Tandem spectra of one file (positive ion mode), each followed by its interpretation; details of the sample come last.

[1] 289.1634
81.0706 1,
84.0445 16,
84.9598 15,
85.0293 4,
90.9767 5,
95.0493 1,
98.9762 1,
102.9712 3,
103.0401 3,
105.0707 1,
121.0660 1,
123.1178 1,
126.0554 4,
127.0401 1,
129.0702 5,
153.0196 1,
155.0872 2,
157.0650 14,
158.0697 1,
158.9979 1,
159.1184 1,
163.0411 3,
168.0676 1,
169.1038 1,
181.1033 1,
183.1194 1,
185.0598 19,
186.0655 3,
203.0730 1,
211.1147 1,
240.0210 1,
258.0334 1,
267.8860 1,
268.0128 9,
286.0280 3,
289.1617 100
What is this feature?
Tentative composition C12H26NaO6+. This ion alone may not settle the call. Observed at 132 s.

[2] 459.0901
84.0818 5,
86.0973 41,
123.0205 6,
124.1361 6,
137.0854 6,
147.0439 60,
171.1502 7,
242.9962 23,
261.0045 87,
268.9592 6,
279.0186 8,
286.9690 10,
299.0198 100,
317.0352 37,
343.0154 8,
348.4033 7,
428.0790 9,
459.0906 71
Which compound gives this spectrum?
Fragments with one fitting formula: 171.1502 C9H19N2O+, 86.0973 C5H12N+. Possible markers: 86.0973 (leucine or isoleucine immonium). Observed at 112 s.

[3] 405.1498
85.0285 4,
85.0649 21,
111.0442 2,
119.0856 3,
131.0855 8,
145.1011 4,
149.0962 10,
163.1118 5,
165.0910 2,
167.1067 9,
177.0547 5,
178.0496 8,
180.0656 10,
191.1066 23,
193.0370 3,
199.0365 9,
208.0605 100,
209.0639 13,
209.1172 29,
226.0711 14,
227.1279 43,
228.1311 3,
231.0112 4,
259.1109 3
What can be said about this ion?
Tentative composition C16H25N2O10+. Observed at 117 s.
Structure candidates for C16H21NO10 [M+NH4]+, most likely first: 38% COc1ccc2c(c1OC)OC(OC1OC(CO)C(O)C(O)C1O)C(=O)N2; 5% CON1C(=O)C(OC2OC(CO)C(O)C(O)C2O)Oc2cc(CO)ccc21; 57% something else
Assigned peaks: 85.0649: C5H9O+; 131.0855: C10H11+; 145.1011: C11H13+; 149.0962: C10H13O+; 163.1118: C11H15O+; 167.1067: C10H15O2+; 177.0547: C10H9O3+; 178.0496: C9H8NO3+; 180.0656: C9H10NO3+; 191.1066: C12H15O2+; 208.0605: C10H10NO4+; 209.1172: C12H17O3+; 226.0711: C10H12NO5+; 227.1279: C12H19O4+

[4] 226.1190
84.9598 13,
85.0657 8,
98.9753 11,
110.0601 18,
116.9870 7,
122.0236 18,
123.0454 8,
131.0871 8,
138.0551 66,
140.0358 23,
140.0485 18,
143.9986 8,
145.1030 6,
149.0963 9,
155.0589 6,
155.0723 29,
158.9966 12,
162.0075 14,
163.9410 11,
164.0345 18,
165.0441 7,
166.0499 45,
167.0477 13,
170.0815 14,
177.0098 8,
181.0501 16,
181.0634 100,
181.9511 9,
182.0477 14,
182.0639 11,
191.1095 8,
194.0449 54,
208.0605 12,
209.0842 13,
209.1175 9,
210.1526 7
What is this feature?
Fragments with one fitting formula: 170.0815 C8H12NO3+, 149.0963 C10H13O+, 138.0551 C7H8NO2+, 110.0601 C6H8NO+, 85.0657 C5H9O+. Observed at 109 s.

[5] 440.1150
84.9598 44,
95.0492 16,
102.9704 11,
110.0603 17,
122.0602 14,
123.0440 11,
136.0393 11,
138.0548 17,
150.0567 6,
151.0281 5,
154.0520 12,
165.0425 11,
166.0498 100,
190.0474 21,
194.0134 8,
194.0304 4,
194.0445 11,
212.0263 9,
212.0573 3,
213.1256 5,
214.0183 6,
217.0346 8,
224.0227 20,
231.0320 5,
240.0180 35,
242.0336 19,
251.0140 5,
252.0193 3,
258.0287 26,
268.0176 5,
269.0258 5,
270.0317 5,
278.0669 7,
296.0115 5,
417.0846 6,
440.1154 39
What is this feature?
Likely calcium adduct ion: CaC17H26N3O6S+. Observed at 127 s.

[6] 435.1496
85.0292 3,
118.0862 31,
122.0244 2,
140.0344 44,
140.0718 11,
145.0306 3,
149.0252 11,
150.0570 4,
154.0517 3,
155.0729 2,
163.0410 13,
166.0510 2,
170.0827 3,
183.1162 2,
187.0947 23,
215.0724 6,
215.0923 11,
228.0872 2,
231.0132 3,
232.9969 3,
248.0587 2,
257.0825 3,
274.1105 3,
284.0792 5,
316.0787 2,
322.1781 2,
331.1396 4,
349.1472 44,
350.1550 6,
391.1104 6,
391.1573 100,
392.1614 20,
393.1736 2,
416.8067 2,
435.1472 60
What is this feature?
Fragments with one fitting formula: 140.0344 C6H6NO3+, 118.0862 C5H12NO2+. Observed at 99 s.

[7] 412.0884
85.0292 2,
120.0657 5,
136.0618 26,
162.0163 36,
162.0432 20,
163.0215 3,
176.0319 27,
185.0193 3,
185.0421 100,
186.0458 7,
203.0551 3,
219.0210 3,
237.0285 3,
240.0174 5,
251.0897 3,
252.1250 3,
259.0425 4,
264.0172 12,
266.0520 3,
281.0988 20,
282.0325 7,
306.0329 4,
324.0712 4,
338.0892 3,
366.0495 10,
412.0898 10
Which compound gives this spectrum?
Candidate ion formulas, none certain: C14H20N3NaO8P+ (92% of fragment height). If right, neutral C14H20N3O8P, [M+Na]+. Under C14H20N3NaO8P+: fragments: 185.0421 C6H10NaO5+, 120.0657 C4H10NO3+. Observed at 100 s.

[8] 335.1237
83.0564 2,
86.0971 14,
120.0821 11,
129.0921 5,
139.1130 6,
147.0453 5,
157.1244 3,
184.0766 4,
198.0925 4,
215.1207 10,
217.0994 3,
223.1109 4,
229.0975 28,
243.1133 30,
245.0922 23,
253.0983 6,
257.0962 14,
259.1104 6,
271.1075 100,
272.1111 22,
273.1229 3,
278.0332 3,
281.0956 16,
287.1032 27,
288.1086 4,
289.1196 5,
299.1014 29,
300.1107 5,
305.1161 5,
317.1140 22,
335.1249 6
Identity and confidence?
Likely formula C16H18N2O6 ([M+H]+, ion C16H19N2O6+). Observed at 111 s.
Assigned peaks: 86.0971: C5H12N+; 229.0975: C13H13N2O2+; 243.1133: C14H15N2O2+; 245.0922: C13H13N2O3+; 253.0983: C15H13N2O2+; 271.1075: C15H15N2O3+; 287.1032: C15H15N2O4+; 289.1196: C15H17N2O4+; 299.1014: C16H15N2O4+; 317.1140: C16H17N2O5+; 335.1249: C16H19N2O6+ precursor

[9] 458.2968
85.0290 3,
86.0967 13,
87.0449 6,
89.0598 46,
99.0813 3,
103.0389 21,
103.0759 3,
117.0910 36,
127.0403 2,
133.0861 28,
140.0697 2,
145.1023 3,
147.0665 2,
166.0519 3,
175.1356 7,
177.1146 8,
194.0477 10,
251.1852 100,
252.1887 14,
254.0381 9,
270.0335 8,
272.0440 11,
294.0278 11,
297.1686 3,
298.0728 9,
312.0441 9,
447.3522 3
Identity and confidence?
Fragments with one fitting formula: 133.0861 C6H13O3+, 103.0389 C4H7O3+, 89.0598 C4H9O2+, 87.0449 C4H7O2+, 86.0967 C5H12N+. Possible markers: 133.0861 (polyethylene glycol unit), 89.0598 (polyethylene glycol unit). Observed at 130 s.

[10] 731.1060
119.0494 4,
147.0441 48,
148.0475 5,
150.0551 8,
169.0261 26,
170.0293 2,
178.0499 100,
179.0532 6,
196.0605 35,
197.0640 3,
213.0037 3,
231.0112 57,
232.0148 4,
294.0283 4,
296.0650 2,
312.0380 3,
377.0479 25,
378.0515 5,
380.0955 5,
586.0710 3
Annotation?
Ion formula C30H28NaO20+; adduct and structure open. A better scan would help confirm this. Observed at 115 s.
Structure candidates for C15H14O10 [2M+Na]+, most likely first: 19% O=C(O)CC(O)(C(=O)O)C(OC(=O)C=Cc1ccc(O)cc1)C(=O)O; 81% something else
Assigned peaks: 119.0494: C8H7O+; 147.0441: C9H7O2+; 169.0261: C9H6NaO2+; 231.0112: C6H8NaO8+; 377.0479: C15H14NaO10+

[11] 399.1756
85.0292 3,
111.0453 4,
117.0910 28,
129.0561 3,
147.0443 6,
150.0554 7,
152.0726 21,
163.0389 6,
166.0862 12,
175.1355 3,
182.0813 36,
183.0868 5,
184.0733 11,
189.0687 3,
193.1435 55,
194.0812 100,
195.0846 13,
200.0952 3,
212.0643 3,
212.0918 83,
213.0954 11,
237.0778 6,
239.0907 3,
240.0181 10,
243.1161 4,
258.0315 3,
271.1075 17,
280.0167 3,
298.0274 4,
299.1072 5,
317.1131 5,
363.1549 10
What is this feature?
Tentative composition C18H27N2O8+. Observed at 101 s.
Assigned peaks: 117.0910: C6H13O2+; 147.0443: C9H7O2+; 150.0554: C8H8NO2+; 163.0389: C9H7O3+; 166.0862: C9H12NO2+; 182.0813: C9H12NO3+; 184.0733: C9H12O4+•; 193.1435: C9H21O4+; 194.0812: C10H12NO3+; 212.0918: C10H14NO4+; 271.1075: C15H15N2O3+; 317.1131: C16H17N2O5+; 363.1549: C18H23N2O6+

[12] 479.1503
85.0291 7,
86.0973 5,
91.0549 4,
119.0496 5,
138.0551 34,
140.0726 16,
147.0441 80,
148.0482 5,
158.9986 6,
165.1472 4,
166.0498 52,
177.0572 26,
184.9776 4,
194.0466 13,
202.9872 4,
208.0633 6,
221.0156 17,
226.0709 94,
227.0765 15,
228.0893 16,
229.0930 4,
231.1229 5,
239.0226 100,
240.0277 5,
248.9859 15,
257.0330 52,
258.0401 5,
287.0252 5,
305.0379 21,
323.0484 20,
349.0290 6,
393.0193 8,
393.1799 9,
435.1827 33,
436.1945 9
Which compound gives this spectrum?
Fragments with one fitting formula: 138.0551 C7H8NO2+, 86.0973 C5H12N+, 85.0291 C4H5O2+. Observed at 113 s.

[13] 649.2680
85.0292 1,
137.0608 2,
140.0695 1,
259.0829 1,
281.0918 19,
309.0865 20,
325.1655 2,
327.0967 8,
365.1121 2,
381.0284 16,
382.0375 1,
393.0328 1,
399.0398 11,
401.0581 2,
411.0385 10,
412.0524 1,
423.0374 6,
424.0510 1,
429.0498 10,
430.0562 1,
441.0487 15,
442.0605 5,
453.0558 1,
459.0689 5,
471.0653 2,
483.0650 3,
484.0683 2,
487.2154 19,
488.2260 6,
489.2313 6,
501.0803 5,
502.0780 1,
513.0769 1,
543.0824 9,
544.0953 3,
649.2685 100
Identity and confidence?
Tentative composition C27H46NaO16+. This ion alone may not settle the call. Observed at 133 s.
Assigned peaks: 85.0292: C4H5O2+; 325.1655: C17H25O6+; 401.0581: C12H17O15+; 423.0374: C12H16NaO15+; 487.2154: C21H36NaO11+; 488.2260: C23H36O11+•; 649.2685: C27H46NaO16+ precursor

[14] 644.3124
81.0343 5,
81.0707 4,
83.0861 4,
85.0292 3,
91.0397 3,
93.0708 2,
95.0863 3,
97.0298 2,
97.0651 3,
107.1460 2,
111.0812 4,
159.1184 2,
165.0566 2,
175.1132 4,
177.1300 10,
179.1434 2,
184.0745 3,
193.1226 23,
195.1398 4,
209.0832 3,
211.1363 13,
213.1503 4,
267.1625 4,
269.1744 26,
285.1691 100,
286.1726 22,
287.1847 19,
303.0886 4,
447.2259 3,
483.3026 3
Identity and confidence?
Tentative composition C27H50NO16+. Observed at 134 s.
Assigned peaks: 81.0343: C5H5O+; 81.0707: C6H9+; 83.0861: C6H11+; 193.1226: C12H17O2+; 211.1363: C15H17N+•; 269.1744: C15H25O4+; 285.1691: C15H25O5+; 287.1847: C15H27O5+

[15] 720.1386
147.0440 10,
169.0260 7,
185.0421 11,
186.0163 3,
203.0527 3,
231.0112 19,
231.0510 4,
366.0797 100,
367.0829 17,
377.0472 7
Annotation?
Candidate ion formulas, none certain: C29H31NNaO19+ (100% of fragment height). Observed at 103 s.

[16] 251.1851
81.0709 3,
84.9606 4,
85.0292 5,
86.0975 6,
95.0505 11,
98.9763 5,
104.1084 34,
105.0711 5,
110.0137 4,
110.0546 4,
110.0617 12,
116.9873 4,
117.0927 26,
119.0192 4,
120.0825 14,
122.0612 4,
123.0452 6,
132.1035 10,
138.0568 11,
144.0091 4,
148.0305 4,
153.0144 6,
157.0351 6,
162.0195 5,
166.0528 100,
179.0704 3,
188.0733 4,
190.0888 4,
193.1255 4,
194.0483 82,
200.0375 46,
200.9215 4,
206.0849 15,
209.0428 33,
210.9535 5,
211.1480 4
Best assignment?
Tentative composition C11H24N4NaO+. This ion alone may not settle the call. Some main peaks are unassigned, so the spectrum may be mixed. Observed at 131 s.

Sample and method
Species: Zea mays with Bacillus subtilis
Instrument: Q-Exactive
Preparation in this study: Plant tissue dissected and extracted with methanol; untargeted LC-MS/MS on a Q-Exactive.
Extract: methanol
Treatment: Bacillus subtilis inoculation
Material: corn plant tissue
Data set: Corn-Bacillus Interaction V
Repository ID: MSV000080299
